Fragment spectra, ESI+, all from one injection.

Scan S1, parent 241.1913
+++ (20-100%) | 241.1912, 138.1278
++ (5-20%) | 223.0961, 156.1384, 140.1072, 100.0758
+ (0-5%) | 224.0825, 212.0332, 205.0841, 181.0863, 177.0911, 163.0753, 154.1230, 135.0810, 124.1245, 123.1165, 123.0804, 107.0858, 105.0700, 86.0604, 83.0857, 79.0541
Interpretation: Fragment formulas: 156.1384 C9H18NO+, 140.1072 C8H14NO+, 138.1278 C9H16N+, 100.0758 C5H10NO+. Ion formula probably C13H25N2O2+. RT = 1.5 min

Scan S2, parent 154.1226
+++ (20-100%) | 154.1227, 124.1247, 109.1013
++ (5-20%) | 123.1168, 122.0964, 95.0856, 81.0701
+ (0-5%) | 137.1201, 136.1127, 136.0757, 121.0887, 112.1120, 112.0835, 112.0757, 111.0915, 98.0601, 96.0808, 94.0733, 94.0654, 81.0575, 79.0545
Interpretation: Mass differences fit CH3NO to 109.1013. Fragment formulas: 109.1013 C8H13+, 81.0701 C6H9+. Ion formula probably C9H16NO+. RT = 1.8 min

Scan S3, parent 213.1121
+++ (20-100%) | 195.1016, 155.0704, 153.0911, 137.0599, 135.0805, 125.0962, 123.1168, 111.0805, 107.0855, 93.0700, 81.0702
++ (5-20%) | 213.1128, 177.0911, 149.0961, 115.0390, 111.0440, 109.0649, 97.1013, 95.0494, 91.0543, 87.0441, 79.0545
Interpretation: Mass differences fit H2O to 195.1016, 2 H2O to 177.0911, C2H4O2 to 153.0911, C5H8O4 to 81.0702. Composition C11H17O4+; not identified further. A better scan would help confirm this. RT = 1.9 min

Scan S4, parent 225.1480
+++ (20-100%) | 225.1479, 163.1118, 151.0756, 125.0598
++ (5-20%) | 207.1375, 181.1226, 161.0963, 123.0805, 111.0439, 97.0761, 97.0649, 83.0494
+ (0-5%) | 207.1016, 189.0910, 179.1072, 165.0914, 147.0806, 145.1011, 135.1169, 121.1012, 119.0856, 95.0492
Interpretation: Fragments: 181.1226 C11H17O2+, 163.1118 C11H15O+, 151.0756 C9H11O2+, 125.0598 C7H9O2+. Likely formula C13H20O3 ([M+H]+, ion C13H21O3+). RT = 2.0 min

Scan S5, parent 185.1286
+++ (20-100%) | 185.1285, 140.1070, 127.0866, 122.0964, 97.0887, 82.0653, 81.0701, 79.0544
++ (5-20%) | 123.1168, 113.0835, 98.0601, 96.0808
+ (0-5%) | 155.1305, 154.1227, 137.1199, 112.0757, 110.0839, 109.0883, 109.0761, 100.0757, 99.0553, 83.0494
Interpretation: Mass differences fit CH3NO to 140.1070. Fragment formulas: 140.1070 C8H14NO+, 127.0866 C6H11N2O+, 122.0964 C8H12N+, 82.0653 C5H8N+, 81.0701 C6H9+, 79.0544 C6H7+. Likely formula C9H16N2O2 ([M+H]+, ion C9H17N2O2+). RT = 2.1 min

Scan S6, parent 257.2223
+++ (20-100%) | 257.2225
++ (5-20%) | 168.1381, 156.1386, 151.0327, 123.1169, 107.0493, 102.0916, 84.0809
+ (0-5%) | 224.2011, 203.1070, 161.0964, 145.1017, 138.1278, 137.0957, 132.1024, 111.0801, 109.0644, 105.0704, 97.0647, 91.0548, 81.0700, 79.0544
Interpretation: Fragments with one fitting formula: 156.1386 C9H18NO+, 138.1278 C9H16N+, 123.1169 C9H15+, 102.0916 C5H12NO+, 84.0809 C5H10N+. Often a marker: 84.0809 (lysine or pipecolate immonium); isomers are possible. RT = 2.2 min

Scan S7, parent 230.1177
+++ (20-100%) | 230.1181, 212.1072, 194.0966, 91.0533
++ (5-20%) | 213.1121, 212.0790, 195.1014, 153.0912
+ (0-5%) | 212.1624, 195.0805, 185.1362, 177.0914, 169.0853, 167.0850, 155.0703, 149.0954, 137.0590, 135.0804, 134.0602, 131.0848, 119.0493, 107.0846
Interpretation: Mass differences fit H2O to 212.1072, 2 H2O to 194.0966. Peaks explained: 212.1072 C14H14NO+, 194.0966 C14H12N+, 153.0912 C9H13O2+. Likely formula C14H15NO2 ([M+H]+, ion C14H16NO2+). RT = 2.2 min

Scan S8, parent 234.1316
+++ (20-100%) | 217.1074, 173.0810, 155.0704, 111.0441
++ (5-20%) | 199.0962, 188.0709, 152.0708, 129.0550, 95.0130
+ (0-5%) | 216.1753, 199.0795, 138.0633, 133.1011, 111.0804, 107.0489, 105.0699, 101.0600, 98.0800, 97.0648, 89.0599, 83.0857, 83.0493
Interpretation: Not annotated. RT = 2.4 min

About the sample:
Species: Marinobacter
MS platform: Q Exactive
Study design: Small molecules were examined in the inhibitory zone of Marinobacter cultures. Cultures appear to be grown with and without 3 mM iron, with A and B series replicates, and compared by LC-MS/MS.
Preparation in this study: C18 reversed-phase UHPLC on a Thermo Q Exactive, positive polarity data-dependent MS/MS.
Treatment: iron 3 mM
Dataset: Bacterial inhibitory zone exp 20190118
Accession: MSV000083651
